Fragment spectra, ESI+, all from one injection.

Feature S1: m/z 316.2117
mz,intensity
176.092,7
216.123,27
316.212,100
Likely formula C16H29NO5 ([M+H]+, ion C16H30NO5+). A better scan would help confirm this.
Possible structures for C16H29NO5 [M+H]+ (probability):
COC(=O)CCC(=O)OCCN1C(C)(C)CC(O)CC1(C)C (9%)
CC1(C)CC(OC(=O)CCCC(=O)O)CC(C)(C)N1CCO (in silico) (3%)
none of these (88%)

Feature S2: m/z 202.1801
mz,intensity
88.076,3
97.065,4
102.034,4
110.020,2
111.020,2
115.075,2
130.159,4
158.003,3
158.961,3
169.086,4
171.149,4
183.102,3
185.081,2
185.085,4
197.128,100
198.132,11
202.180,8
Ion formula C11H24NO2+; adduct and structure open. A better scan would help confirm this. Some main peaks are unassigned, so the spectrum may be mixed.

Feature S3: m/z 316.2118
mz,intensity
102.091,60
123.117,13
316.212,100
Peaks explained: 123.117 C9H15+, 102.091 C5H12NO+. Tentative composition C16H30NO5+.

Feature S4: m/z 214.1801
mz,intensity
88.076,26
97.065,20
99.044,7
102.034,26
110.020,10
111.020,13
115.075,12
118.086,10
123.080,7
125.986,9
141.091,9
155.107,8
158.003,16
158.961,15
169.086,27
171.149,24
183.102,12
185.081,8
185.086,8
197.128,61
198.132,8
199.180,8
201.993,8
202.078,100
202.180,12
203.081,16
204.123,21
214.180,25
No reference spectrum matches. No formula scored well. Small ions: 171.149 C9H19N2O+, 97.065 C6H9O+, 88.076 C4H10NO+.

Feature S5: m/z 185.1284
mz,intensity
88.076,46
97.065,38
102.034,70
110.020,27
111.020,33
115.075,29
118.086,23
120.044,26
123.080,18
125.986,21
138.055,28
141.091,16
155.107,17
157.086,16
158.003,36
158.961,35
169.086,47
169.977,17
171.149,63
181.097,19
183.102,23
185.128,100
Ion formula C9H17N2O2+; adduct and structure open. A better scan would help confirm this. Some main peaks are unassigned, so the spectrum may be mixed.

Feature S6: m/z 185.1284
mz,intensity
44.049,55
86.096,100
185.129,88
Ion formula C9H17N2O2+; adduct and structure open.
Possible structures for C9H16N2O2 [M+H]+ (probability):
3-methyl-6-(2-methylpropyl)piperazine-2,5-dione, CC(C)CC1NC(=O)C(C)NC1=O (9%)
3-[(2S)-Butan-2-yl]-6-methylpiperazine-2,5-dione, CCC(C)C1NC(=O)C(C)NC1=O (4%)
none of these (87%)

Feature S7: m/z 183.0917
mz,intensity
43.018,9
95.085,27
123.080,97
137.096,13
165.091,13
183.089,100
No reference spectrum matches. No formula scored well. Small ions: 95.085 C7H11+.

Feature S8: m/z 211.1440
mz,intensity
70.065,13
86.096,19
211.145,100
Likely formula C11H18N2O2 ([M+H]+, ion C11H19N2O2+). Class: Carboxylic acids and derivatives. A better scan would help confirm this.
Possible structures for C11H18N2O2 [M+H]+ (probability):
Cyclo(proline-leucine), CC(C)CC1NC(=O)C2CCCN2C1=O (31%)
CCCCC1NC(=O)C2CCCN2C1=O (5%)
none of these (64%)

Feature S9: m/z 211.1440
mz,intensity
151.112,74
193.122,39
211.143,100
Likely formula C11H18N2O2 ([M+H]+, ion C11H19N2O2+).

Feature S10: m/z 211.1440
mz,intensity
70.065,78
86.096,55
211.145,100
Likely formula C11H18N2O2 ([M+H]+, ion C11H19N2O2+). Class: Carboxylic acids and derivatives. A better scan would help confirm this.
Possible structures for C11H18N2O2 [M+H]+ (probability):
Cyclo(proline-leucine), CC(C)CC1NC(=O)C2CCCN2C1=O (31%)
CCCCC1NC(=O)C2CCCN2C1=O (5%)
none of these (64%)

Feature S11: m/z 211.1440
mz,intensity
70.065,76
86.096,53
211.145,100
Likely formula C11H18N2O2 ([M+H]+, ion C11H19N2O2+). Class: Carboxylic acids and derivatives. A better scan would help confirm this.
Possible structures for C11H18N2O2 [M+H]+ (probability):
Cyclo(proline-leucine), CC(C)CC1NC(=O)C2CCCN2C1=O (31%)
CCCCC1NC(=O)C2CCCN2C1=O (5%)
none of these (64%)

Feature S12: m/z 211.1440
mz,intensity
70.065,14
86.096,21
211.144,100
Likely formula C11H18N2O2 ([M+H]+, ion C11H19N2O2+). A better scan would help confirm this.
Possible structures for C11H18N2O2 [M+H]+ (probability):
Cyclo(proline-leucine), CC(C)CC1NC(=O)C2CCCN2C1=O (31%)
CCCCC1NC(=O)C2CCCN2C1=O (5%)
none of these (64%)

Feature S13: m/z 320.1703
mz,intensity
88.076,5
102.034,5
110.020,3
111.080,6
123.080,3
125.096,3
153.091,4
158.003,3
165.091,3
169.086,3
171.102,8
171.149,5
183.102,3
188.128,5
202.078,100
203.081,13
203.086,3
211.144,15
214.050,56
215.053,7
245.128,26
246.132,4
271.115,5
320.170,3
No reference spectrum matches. No formula scored well. Small ions: 171.102 C9H15O3+, 111.080 C7H11O+.

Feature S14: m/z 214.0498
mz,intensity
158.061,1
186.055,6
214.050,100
Peaks explained: 186.055 C11H8NO2+, 158.061 C10H8NO+. [M+H]+ of C12H7NO3; best candidate, uncertain: Resorufin, O=c1ccc2nc3ccc(O)cc3oc-2c1.
Possible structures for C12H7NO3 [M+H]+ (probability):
Resorufin, O=c1ccc2nc3ccc(O)cc3oc-2c1 (62%)
5-methylfuro[3,2-g]quinoline-4,9-dione, Cc1ccnc2c1C(=O)c1ccoc1C2=O (5%)
10H-phenoxazine-3,4-dione, O=c1ccc2[nH]c3ccccc3oc=2c1=O (3%)
none of these (30%)

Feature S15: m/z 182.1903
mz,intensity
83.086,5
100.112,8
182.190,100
Ion formula C12H24N+; adduct and structure open.
